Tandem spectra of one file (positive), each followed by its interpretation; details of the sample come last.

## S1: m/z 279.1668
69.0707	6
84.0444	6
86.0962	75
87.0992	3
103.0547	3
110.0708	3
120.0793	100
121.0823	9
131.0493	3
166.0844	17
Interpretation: [M+H]+ of C15H22N2O3; a weak lead is H-Phe-Leu-OH, CC(C)CC(NC(=O)C(N)Cc1ccccc1)C(=O)O or something close to it. Class: Carboxylic acids and derivatives. (p = 0.53). Eluted at 3.3 min.
Fragment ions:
- m/z 69.0707 C5H9+
- m/z 84.0444 C4H6NO+
- m/z 86.0962 C5H12N+
- m/z 120.0793 C8H10N+
- m/z 166.0844 C9H12NO2+

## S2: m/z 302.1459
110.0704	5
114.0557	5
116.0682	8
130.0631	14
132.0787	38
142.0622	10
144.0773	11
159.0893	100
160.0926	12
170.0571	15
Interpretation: Likely trp-pro, NC(Cc1c[nH]c2ccccc12)C(=O)N1CCCC1C(=O)O or a close isomer (C16H19N3O3, [M+H]+). Class: Carboxylic acids and derivatives. (p = 0.83). Eluted at 3.3 min.
Structure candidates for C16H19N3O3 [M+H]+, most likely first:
- trp-pro, NC(Cc1c[nH]c2ccccc12)C(=O)N1CCCC1C(=O)O 83%
- not listed 17%
Fragment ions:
- m/z 110.0704 C5H8N3+
- m/z 114.0557 C5H8NO2+

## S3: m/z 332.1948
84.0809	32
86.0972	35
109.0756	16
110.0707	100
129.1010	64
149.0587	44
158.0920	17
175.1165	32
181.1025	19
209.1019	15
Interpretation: Best ion formula, uncertain: C18H26N3O3+. (p = 0.55). Eluted at 2.9 min.
Fragment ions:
- m/z 84.0809 C5H10N+
- m/z 86.0972 C5H12N+
- m/z 109.0756 C6H9N2+
- m/z 110.0707 C5H8N3+
- m/z 129.1010 C6H13N2O+
- m/z 149.0587 C9H9O2+
- m/z 158.0920 C6H12N3O2+

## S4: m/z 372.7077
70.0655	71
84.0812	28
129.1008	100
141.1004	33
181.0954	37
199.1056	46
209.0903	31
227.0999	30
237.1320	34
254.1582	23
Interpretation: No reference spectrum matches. No formula scored well. Small ions: 84.0812 C5H10N+, 70.0655 C4H8N+. Possible markers: 84.0812 (lysine or pipecolate immonium), 70.0655 (proline immonium). Eluted at 2.9 min.

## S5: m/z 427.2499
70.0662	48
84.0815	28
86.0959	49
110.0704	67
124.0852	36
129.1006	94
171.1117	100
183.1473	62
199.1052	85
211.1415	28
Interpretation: Best ion formula, uncertain: C20H35N4O6+. This scan alone may not settle the call. (p = 0.57). Eluted at 3.2 min.
Fragment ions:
- m/z 84.0815 C5H10N+
- m/z 86.0959 C5H12N+
- m/z 110.0704 C5H8N3+
- m/z 124.0852 C6H10N3+
- m/z 129.1006 C6H13N2O+
- m/z 171.1117 C8H15N2O2+
- m/z 183.1473 C10H19N2O+
- m/z 199.1052 C9H15N2O3+
- m/z 211.1415 C11H19N2O2+

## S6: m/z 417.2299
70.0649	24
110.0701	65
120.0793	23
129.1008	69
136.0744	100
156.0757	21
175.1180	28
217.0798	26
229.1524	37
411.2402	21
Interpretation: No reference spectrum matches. No formula scored well. Small ions: 70.0649 C4H8N+. Possible markers: 70.0649 (proline immonium). Eluted at 3.2 min.

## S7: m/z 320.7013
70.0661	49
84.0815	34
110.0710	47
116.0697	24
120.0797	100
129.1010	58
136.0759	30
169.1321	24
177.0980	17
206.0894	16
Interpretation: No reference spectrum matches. No formula scored well. Small ions: 116.0697 C5H10NO2+, 84.0815 C5H10N+, 70.0661 C4H8N+. Possible markers: 84.0815 (lysine or pipecolate immonium), 70.0661 (proline immonium). Eluted at 3.1 min.

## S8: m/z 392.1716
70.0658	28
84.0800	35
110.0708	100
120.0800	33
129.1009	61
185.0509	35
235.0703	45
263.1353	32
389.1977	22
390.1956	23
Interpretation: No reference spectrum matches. No formula scored well. Small ions: 120.0800 C8H10N+, 84.0800 C5H10N+, 70.0658 C4H8N+. Possible markers: 120.0800 (phenylalanine immonium), 84.0800 (lysine or pipecolate immonium), 70.0658 (proline immonium). Eluted at 3.1 min.

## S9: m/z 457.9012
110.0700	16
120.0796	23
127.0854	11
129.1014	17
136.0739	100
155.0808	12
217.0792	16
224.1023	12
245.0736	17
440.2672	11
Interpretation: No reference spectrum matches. No formula scored well. Eluted at 3.0 min.

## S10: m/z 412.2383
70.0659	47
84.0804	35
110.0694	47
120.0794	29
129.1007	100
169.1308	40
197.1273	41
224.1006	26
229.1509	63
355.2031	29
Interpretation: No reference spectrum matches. No formula scored well. Small ions: 84.0804 C5H10N+, 70.0659 C4H8N+. Possible markers: 84.0804 (lysine or pipecolate immonium), 70.0659 (proline immonium). Eluted at 3.3 min.

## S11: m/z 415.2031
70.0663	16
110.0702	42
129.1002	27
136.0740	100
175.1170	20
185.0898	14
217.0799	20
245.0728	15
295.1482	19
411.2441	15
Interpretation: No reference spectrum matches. No formula scored well. Eluted at 3.2 min.

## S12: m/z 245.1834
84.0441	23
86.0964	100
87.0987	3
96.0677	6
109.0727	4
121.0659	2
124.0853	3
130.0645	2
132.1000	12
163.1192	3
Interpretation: Likely H-Ile-Leu-OH, CCC(C)C(N)C(=O)NC(CC(C)C)C(=O)O or a close isomer (C12H24N2O3, [M+H]+). Class: Carboxylic acids and derivatives. (p = 0.75). Eluted at 3.0 min.
Structure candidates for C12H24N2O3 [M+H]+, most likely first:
- Leucylleucine, CC(C)CC(N)C(=O)NC(CC(C)C)C(=O)O 30%
- H-Leu-Ile-OH, CCC(C)C(NC(=O)C(N)CC(C)C)C(=O)O 8%
- H-Ile-Leu-OH, CCC(C)C(N)C(=O)NC(CC(C)C)C(=O)O 6%
- Isoleucylisoleucine, CCC(C)C(N)C(=O)NC(C(=O)O)C(C)CC 4%
- not listed 52%
Fragment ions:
- m/z 84.0441 C4H6NO+
- m/z 86.0964 C5H12N+
- m/z 132.1000 C6H14NO2+

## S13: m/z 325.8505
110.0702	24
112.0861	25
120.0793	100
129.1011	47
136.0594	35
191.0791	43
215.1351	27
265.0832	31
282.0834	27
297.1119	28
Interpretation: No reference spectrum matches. No formula scored well. Eluted at 3.2 min.

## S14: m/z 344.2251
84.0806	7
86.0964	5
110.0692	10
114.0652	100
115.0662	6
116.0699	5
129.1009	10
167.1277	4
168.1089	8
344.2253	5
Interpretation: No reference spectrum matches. No formula scored well. Small ions: 116.0699 C5H10NO2+, 84.0806 C5H10N+. Eluted at 3.1 min.

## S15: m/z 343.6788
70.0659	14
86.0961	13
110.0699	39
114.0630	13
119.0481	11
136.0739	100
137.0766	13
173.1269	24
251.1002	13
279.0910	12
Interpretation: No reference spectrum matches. No formula scored well. Small ions: 86.0961 C5H12N+, 70.0659 C4H8N+. Eluted at 3.0 min.

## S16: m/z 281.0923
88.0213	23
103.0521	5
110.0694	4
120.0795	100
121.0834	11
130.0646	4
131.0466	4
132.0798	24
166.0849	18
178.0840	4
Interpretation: Likely 3-phenyl-2-(1,3-thiazolidine-4-carbonylamino)propanoic acid, O=C(O)C(Cc1ccccc1)NC(=O)C1CSCN1 or a close isomer (C13H16N2O3S, [M+H]+). Class: Carboxylic acids and derivatives. (p = 0.70). Eluted at 3.1 min.
Structure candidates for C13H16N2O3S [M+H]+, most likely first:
- 3-phenyl-2-(1,3-thiazolidine-4-carbonylamino)propanoic acid, O=C(O)C(Cc1ccccc1)NC(=O)C1CSCN1 70%
- not listed 30%
Fragment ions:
- m/z 88.0213 C3H6NS+
- m/z 120.0795 C8H10N+
- m/z 130.0646 C9H8N+
- m/z 132.0798 C9H10N+
- m/z 166.0849 C9H12NO2+

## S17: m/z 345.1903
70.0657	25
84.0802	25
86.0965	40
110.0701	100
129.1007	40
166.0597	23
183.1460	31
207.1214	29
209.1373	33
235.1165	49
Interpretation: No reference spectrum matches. Candidate ion formulas, none certain: C18H25N4O3+ (score 0.23, explains 78%). Small ions: 86.0965 C5H12N+, 84.0802 C5H10N+, 70.0657 C4H8N+. Possible markers: 86.0965 (leucine or isoleucine immonium), 84.0802 (lysine or pipecolate immonium), 70.0657 (proline immonium). Eluted at 3.3 min.

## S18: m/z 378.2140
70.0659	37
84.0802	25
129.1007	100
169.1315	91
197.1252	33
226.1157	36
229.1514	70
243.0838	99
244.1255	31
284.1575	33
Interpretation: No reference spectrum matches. No formula scored well. Small ions: 84.0802 C5H10N+, 70.0659 C4H8N+. Possible markers: 84.0802 (lysine or pipecolate immonium), 70.0659 (proline immonium). Eluted at 3.3 min.

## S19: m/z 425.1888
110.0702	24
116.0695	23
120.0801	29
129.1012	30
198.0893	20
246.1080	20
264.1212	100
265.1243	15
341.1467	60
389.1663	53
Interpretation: Best ion formula, uncertain: C20H29N2O8+. (p = 0.68). Eluted at 3.1 min.
Structure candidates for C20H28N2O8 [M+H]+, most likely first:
- O=C(CNC(Cc1ccccc1)C(=O)N1CCCC1C(=O)O)C(O)C(O)C(O)CO (in silico) 17%
- not listed 83%
Fragment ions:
- m/z 116.0695 C5H10NO2+
- m/z 120.0801 C8H10N+
- m/z 129.1012 C6H13N2O+
- m/z 198.0893 C13H12NO+
- m/z 264.1212 C14H18NO4+
- m/z 341.1467 C19H21N2O4+
- m/z 389.1663 C20H25N2O6+

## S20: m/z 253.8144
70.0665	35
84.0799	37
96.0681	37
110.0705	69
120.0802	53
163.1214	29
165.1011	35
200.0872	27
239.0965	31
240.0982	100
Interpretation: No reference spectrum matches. No formula scored well. Eluted at 3.1 min.

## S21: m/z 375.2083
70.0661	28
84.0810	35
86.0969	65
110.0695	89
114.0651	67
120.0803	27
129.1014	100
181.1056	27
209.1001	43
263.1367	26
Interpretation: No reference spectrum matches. No formula scored well. Small ions: 120.0803 C8H10N+, 86.0969 C5H12N+, 84.0810 C5H10N+, 70.0661 C4H8N+. Possible markers: 120.0803 (phenylalanine immonium), 86.0969 (leucine or isoleucine immonium), 84.0810 (lysine or pipecolate immonium). Eluted at 3.0 min.

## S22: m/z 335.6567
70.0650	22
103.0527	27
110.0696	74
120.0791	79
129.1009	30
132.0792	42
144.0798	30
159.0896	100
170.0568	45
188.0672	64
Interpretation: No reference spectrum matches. No formula scored well. Small ions: 70.0650 C4H8N+. Possible markers: 70.0650 (proline immonium). Eluted at 3.3 min.

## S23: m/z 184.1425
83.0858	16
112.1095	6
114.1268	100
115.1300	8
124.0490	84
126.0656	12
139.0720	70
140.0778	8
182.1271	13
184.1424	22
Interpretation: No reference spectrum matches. No formula scored well. Small ions: 114.1268 C7H16N+. Eluted at 3.1 min.

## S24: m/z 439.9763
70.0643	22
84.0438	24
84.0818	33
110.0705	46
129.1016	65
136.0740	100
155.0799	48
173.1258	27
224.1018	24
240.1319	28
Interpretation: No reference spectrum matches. No formula scored well. Small ions: 84.0438 C4H6NO+, 70.0643 C4H8N+. Possible markers: 84.0438 (glutamate or glutamine fragment), 70.0643 (proline immonium). Eluted at 3.0 min.

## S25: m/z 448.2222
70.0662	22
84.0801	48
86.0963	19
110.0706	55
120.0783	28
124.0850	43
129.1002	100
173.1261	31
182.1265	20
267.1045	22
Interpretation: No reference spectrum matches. No formula scored well. Small ions: 86.0963 C5H12N+, 84.0801 C5H10N+. Possible markers: 86.0963 (leucine or isoleucine immonium), 84.0801 (lysine or pipecolate immonium). Eluted at 3.3 min.

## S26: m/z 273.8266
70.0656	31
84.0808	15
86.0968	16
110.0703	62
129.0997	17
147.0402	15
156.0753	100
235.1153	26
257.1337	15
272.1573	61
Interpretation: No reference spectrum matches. No formula scored well. Small ions: 70.0656 C4H8N+. Possible markers: 70.0656 (proline immonium). Eluted at 2.8 min.

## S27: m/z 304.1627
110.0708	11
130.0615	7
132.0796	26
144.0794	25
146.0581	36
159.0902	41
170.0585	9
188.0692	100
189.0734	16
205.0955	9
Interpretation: [M+H]+ of C16H21N3O3; a weak lead is Val-trp, CC(C)C(N)C(=O)NC(Cc1c[nH]c2ccccc12)C(=O)O or something close to it. Class: Carboxylic acids and derivatives. (p = 0.60). Eluted at 2.9 min.
Structure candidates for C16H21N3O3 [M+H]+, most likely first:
- Val-trp, CC(C)C(N)C(=O)NC(Cc1c[nH]c2ccccc12)C(=O)O 60%
- 2-(2-aminopentanoylamino)-3-(1H-indol-3-yl)propanoic acid, CCCC(N)C(=O)NC(Cc1c[nH]c2ccccc12)C(=O)O 7%
- tryptophylvaline, CC(C)C(NC(=O)C(N)Cc1c[nH]c2ccccc12)C(=O)O 4%
- not listed 29%
Fragment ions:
- m/z 110.0708 C5H8N3+
- m/z 132.0796 C9H10N+
- m/z 144.0794 C10H10N+
- m/z 146.0581 C9H8NO+
- m/z 159.0902 C10H11N2+
- m/z 170.0585 C11H8NO+
- m/z 188.0692 C11H10NO2+
- m/z 205.0955 C11H13N2O2+

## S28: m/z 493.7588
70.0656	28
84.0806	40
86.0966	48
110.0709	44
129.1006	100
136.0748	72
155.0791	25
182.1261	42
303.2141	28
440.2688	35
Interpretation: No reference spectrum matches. No formula scored well. Small ions: 86.0966 C5H12N+, 84.0806 C5H10N+, 70.0656 C4H8N+. Possible markers: 86.0966 (leucine or isoleucine immonium), 84.0806 (lysine or pipecolate immonium), 70.0656 (proline immonium). Eluted at 3.1 min.

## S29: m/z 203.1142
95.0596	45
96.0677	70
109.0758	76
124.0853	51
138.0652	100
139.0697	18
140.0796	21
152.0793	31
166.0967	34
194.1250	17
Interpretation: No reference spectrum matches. No formula scored well. Small ions: 109.0758 C6H9N2+, 95.0596 C5H7N2+. Eluted at 2.9 min.

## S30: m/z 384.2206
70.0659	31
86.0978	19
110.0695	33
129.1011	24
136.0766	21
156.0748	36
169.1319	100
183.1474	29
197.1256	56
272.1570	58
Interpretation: Likely formula C17H29N5O5 ([M+H]+, ion C17H30N5O5+). This scan alone may not settle the call. (p = 0.78). Eluted at 3.0 min.
Structure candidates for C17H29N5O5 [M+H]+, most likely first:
- CC(C)CC(NC(=O)C(N)C(C)CO)C(=O)NC(Cc1cnc[nH]1)C(=O)O (in silico) 10%
- CCC(C)C(NC(=O)C(N)C(C)CO)C(=O)NC(Cc1cnc[nH]1)C(=O)O (in silico) 3%
- not listed 87%
Fragment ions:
- m/z 70.0659 C4H8N+
- m/z 110.0695 C5H8N3+
- m/z 129.1011 C6H13N2O+
- m/z 156.0748 C6H10N3O2+
- m/z 169.1319 C9H17N2O+
- m/z 183.1474 C10H19N2O+

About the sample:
Source given for the study: food metagenome
MS platform: maXis
Preparation in this study: Standard ethanol extraction; C18 reversed-phase UHPLC; Bruker maXis Impact Q-TOF, positive polarity data-dependent MS/MS.
This injection: material: spiced, cooked chicken in chicken biryani; extract: ethanol; method: C18 RP-UHPLC, positive polarity, Bruker maXis Impact
Dataset: GFOP - Food - Plate5 meat
